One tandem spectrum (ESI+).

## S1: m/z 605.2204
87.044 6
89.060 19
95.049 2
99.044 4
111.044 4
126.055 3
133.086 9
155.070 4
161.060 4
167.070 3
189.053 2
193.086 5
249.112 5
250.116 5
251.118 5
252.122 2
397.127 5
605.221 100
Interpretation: [M+Na]+ of C28H38O13; a weak lead is Lyoniresinol 9'-glucoside, COc1cc(C2c3c(cc(OC)c(O)c3OC)CC(CO)C2COC2OC(CO)C(O)C(O)C2O)cc(OC)c1O or something close to it. Estimated probability 0.67. RT = 121 s.
Peak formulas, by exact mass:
87.044 = C4H7O2+
89.060 = C4H9O2+
95.049 = C6H7O+
99.044 = C5H7O2+
111.044 = C6H7O2+
133.086 = C6H13O3+
155.070 = C8H11O3+
161.060 = C10H9O2+
167.070 = C9H11O3+
189.053 = C9H10NaO3+
193.086 = C11H13O3+
397.127 = C20H22NaO7+
605.221 = C28H38NaO13+ (precursor)
Ranked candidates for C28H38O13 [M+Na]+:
Lyoniresinol 9'-glucoside, COc1cc(C2c3c(cc(OC)c(O)c3OC)CC(CO)C2COC2OC(CO)C(O)C(O)C2O)cc(OC)c1O: 0.25
Lyoniresinol 9-glucoside, COc1cc(C2c3c(cc(OC)c(O)c3OC)CC(COC3OC(CO)C(O)C(O)C3O)C2CO)cc(OC)c1O: 0.04
COc1cc(C2c3c(cc(OC)c(O)c3OC)CC(CO)C2C2(OC)OC(CO)C(O)C(O)C2O)cc(OC)c1O: 0.04
not listed: 0.67

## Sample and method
Species: Homo sapiens
Acquired on: Q Exactive
Extract: ethanol-water (9:1)
Material: feces
Method: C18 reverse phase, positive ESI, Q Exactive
Time: day 6
Tags: SEED, untargeted metabolomics, fecal
Repository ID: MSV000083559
